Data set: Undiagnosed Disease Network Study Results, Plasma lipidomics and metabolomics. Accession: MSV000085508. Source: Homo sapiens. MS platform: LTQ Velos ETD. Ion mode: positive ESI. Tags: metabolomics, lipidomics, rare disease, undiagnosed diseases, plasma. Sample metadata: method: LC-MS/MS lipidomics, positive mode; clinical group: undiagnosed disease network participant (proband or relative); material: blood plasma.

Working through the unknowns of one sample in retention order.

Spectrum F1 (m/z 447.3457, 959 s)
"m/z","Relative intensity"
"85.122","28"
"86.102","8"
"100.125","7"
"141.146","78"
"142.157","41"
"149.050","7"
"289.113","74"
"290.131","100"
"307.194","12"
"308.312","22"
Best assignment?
Ion formula probably C28H47O4+. A better scan would help confirm this. Some main peaks are unassigned, so the spectrum may be mixed.

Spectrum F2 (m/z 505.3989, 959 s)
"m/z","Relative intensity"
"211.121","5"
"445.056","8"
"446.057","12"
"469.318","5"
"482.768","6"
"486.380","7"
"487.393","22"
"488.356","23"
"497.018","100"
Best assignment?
Ion formula probably C30H53N2O4+. A better scan would help confirm this. Some main peaks are unassigned, so the spectrum may be mixed.

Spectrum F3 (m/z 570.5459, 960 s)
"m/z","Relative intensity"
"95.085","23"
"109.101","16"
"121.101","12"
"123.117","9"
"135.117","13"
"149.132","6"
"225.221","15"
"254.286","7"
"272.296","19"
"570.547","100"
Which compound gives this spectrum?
Low-mass fragments fit 135.117 C10H15+, 109.101 C8H13+, 95.085 C7H11+. No formula scored well. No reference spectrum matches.

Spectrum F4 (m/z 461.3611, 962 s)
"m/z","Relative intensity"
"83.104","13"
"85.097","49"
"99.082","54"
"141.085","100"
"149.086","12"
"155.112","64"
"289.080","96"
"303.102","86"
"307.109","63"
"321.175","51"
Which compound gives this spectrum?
The ion is C29H49O4+. A better scan would help confirm this. Some main peaks are unassigned, so the spectrum may be mixed.

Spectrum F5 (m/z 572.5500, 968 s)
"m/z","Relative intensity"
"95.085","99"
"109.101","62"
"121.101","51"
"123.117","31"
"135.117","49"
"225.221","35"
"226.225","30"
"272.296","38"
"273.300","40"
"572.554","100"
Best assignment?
Low-mass fragments fit 121.101 C9H13+, 109.101 C8H13+, 95.085 C7H11+. No formula scored well. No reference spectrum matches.

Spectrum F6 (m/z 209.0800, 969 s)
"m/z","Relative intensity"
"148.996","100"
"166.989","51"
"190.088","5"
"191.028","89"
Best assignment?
Ion formula probably C11H13O4+. A better scan would help confirm this. Some main peaks are unassigned, so the spectrum may be mixed.

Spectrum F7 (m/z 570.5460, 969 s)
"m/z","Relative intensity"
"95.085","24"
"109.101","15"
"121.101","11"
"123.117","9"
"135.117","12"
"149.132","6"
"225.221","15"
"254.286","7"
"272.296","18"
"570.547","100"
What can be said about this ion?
Low-mass fragments fit 135.117 C10H15+, 109.101 C8H13+, 95.085 C7H11+. No formula scored well. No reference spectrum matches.

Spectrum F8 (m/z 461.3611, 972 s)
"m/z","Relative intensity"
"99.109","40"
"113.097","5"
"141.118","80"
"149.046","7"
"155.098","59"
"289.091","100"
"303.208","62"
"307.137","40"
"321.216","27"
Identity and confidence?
Ion formula probably C29H49O4+. A better scan would help confirm this. Some main peaks are unassigned, so the spectrum may be mixed.

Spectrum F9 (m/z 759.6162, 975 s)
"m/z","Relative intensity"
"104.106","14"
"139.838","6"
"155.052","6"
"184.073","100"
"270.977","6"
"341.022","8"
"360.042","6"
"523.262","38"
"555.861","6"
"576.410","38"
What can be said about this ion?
Low-mass fragments fit 104.106 C5H14NO+. No formula scored well. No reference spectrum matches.

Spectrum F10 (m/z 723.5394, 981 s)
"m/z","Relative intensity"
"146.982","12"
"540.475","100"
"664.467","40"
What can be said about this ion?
Losses from the precursor: C3H9N to 664.467. A weak lead: SM 34:2;O2, C39H77N2O6P, [M+Na]+. (p = 0.55)

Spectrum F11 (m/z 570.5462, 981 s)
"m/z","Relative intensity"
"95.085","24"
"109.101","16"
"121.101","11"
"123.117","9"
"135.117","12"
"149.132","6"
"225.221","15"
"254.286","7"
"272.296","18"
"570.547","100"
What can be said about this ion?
Low-mass fragments fit 135.117 C10H15+, 109.101 C8H13+, 95.085 C7H11+. No formula scored well. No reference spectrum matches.

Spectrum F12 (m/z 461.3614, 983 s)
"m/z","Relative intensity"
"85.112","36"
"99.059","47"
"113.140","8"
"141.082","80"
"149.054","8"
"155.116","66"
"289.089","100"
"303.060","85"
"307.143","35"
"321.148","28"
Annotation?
The ion is C29H49O4+. A better scan would help confirm this. Some main peaks are unassigned, so the spectrum may be mixed.

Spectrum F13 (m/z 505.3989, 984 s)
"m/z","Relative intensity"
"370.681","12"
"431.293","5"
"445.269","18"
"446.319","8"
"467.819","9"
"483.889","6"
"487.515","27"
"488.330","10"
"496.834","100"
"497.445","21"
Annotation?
Ion formula probably C30H53N2O4+. A better scan would help confirm this. Some main peaks are unassigned, so the spectrum may be mixed.

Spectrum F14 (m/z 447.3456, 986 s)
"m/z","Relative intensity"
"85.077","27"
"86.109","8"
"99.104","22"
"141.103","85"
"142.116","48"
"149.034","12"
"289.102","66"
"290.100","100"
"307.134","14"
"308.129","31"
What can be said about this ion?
Ion formula probably C28H47O4+. A better scan would help confirm this. Some main peaks are unassigned, so the spectrum may be mixed.

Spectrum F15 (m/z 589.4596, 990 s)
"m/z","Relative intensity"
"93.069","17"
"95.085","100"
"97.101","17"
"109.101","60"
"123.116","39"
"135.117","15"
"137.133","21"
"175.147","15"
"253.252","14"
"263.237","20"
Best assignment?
Low-mass fragments fit 123.116 C9H15+, 109.101 C8H13+, 95.085 C7H11+. Ranked ion formulas (unconfirmed): C40H61O3+ 0.75; C32H65N2O5S+ 0.09. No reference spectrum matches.
